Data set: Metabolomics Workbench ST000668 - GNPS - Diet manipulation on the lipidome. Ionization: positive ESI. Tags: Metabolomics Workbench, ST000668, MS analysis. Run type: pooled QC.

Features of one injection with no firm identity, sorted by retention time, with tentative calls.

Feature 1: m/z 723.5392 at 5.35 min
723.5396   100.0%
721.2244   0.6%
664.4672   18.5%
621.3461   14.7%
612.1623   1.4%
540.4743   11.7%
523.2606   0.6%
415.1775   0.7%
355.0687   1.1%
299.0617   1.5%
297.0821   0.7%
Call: Likely formula C39H77N2O6P ([M+Na]+, ion C39H77N2NaO6P+). Likely class: Sphingolipids. Confidence 0.70.
Peak formulas, by exact mass: 723.5396 precursor; 664.4672 C36H68NNaO6P+ (C3H9N lost)

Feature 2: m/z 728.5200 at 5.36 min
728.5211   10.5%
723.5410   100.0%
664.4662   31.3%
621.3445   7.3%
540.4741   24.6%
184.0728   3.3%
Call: Tentative composition C40H75NO8P+. A better scan would help confirm this. Much of the strong signal is not assigned to this ion.

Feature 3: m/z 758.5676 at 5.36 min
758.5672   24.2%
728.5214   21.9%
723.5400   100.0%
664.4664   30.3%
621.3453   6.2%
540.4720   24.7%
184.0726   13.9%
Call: Tentative composition C42H81NO8P+. A better scan would help confirm this.

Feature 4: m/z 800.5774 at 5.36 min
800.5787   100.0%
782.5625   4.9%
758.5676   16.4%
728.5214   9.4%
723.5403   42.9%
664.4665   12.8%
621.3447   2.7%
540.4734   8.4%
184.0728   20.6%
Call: Losses from the precursor: H2O to 782.5625, C2H2O to 758.5676.

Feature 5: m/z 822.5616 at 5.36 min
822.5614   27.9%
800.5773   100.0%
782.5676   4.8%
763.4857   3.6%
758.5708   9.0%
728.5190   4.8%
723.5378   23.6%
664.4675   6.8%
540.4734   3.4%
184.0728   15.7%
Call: Tentative composition C46H81NO9P+. Much of the strong signal is not assigned to this ion.

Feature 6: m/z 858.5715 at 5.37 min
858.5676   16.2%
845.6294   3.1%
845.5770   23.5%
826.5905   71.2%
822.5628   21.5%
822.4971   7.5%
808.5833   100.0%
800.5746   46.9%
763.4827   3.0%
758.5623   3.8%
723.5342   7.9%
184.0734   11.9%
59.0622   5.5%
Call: Tentative composition C50H76N5O7+. This ion alone may not settle the call.

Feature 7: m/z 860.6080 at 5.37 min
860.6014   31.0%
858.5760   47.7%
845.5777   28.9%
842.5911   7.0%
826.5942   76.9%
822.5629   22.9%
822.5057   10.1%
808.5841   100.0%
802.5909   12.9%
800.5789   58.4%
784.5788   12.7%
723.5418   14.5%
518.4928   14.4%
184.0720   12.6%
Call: Tentative composition C46H86NO13+. Much of the strong signal is not assigned to this ion.

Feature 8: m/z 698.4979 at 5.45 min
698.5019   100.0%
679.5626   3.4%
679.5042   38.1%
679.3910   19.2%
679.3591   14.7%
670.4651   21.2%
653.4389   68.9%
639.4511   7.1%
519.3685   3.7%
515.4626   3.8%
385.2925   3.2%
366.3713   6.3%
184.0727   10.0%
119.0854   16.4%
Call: Losses from the precursor: C2H4 to 670.4651, C2H7N to 653.4389. By mass alone: 119.0854 C9H11+.
